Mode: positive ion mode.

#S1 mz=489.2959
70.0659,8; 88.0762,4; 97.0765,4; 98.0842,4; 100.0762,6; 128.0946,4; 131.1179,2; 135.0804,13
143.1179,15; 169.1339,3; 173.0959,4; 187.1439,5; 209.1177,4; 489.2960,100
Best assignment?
Small ions: 169.1339 C9H17N2O+, 100.0762 C5H10NO+, 97.0765 C5H9N2+, 88.0762 C4H10NO+, 70.0659 C4H8N+. No confident formula. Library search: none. tR 111 s.

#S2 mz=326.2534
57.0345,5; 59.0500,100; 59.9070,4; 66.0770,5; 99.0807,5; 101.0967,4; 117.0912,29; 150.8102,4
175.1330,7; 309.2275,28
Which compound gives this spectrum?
[M+NH4]+ of C15H32O6, probably PPG (5), CC(O)COC(C)COC(C)COC(C)COC(C)CO. Likely class: Organooxygen compounds. (p = 0.70). tR 112 s.
Chance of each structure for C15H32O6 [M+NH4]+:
  PPG (5), CC(O)COC(C)COC(C)COC(C)COC(C)CO (0.70)
  OCCCOCCCOCCCOCCCOCCCO (0.09)
  CC(O)COCC(C)OC(C)COCC(C)OC(C)CO (0.03)
  none of these (0.18)
Peak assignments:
  309.2275 = C15H33O6+ (NH3 lost)
  175.1330 = C9H19O3+ (C6H17NO3 lost)
  117.0912 = C6H13O2+
  101.0967 = C6H13O+
  99.0807 = C6H11O+
  59.0500 = C3H7O+
  57.0345 = C3H5O+

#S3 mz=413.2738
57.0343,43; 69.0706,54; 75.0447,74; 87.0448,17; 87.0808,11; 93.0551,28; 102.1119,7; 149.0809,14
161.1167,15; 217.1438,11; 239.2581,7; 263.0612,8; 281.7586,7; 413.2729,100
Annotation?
Small ions: 93.0551 C3H9O3+, 87.0808 C5H11O+, 87.0448 C4H7O2+, 75.0447 C3H7O2+, 69.0706 C5H9+, 57.0343 C3H5O+. Tentative formulas, best first: C19H41O9+ (score 0.26, explains 69%). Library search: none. tR 113 s.

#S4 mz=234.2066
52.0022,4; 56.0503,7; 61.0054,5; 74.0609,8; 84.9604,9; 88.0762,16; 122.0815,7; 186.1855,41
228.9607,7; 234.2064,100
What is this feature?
Likely formula C12H27NO3 ([M+H]+, ion C12H28NO3+). (p = 0.73). tR 118 s.
Chance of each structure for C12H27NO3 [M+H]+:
  N,N-bis(2-hydroxyethyl)octan-1-amine oxide, CCCCCCCC[N+]([O-])(CCO)CCO (0.53)
  CCCCC(CC)C[N+]([O-])(CCO)CCO (in silico) (0.04)
  none of these (0.43)
Peak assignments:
  234.2064 = precursor
  186.1855 = C11H24NO+ (CH4O2 lost)
  122.0815 = C4H12NO3+ (C8H16 lost)
  88.0762 = C4H10NO+ (C8H18O2 lost)
  74.0609 = C3H8NO+ (C9H20O2 lost)
  56.0503 = C3H6N+ (C9H22O3 lost)

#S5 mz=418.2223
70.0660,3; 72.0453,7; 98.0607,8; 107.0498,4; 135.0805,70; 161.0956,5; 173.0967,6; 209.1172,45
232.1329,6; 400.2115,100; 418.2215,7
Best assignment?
Tentative composition C23H32NO6+. (p = 0.71). tR 119 s.
Peak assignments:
  418.2215 = precursor
  209.1172 = C12H17O3+
  173.0967 = C12H13O+
  135.0805 = C9H11O+
  98.0607 = C5H8NO+
  72.0453 = C3H6NO+

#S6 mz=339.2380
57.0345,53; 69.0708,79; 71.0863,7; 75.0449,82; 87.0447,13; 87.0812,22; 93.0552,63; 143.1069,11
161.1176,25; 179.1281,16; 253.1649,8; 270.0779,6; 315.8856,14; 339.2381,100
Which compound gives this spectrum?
Tentative composition C16H35O7+. (p = 0.88). tR 120 s.
Chance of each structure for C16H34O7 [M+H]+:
  CCCCCCCOCC(O)COCC(O)COCC(O)CO (0.16)
  none of these (0.84)
Peak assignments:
  339.2381 = precursor
  253.1649 = C11H25O6+ (C5H10O lost)
  179.1281 = C8H19O4+ (C8H16O3 lost)
  161.1176 = C8H17O3+ (C8H18O4 lost)
  143.1069 = C8H15O2+ (C8H20O5 lost)
  93.0552 = C3H9O3+
  87.0812 = C5H11O+
  87.0447 = C4H7O2+
  75.0449 = C3H7O2+
  71.0863 = C5H11+
  69.0708 = C5H9+
  57.0345 = C3H5O+

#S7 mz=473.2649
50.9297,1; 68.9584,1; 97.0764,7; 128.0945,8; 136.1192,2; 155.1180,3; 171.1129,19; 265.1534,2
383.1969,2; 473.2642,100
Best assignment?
Tentative formulas, best first: C26H37N2O6+ (score 0.55, explains 80%). Under C26H37N2O6+: assigned ions: 383.1969 C22H27N2O4+, 171.1129 C8H15N2O2+, 155.1180 C8H15N2O+, 97.0764 C5H9N2+. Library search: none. tR 124 s.

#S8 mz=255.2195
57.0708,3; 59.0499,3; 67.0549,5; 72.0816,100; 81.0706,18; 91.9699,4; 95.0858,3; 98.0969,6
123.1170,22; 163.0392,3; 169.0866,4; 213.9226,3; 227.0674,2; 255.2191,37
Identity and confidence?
Small ions: 98.0969 C6H12N+, 72.0816 C4H10N+. No confident formula. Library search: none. tR 126 s.

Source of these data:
Species: Solanum tuberosum
Instrument: Orbitrap
Sample: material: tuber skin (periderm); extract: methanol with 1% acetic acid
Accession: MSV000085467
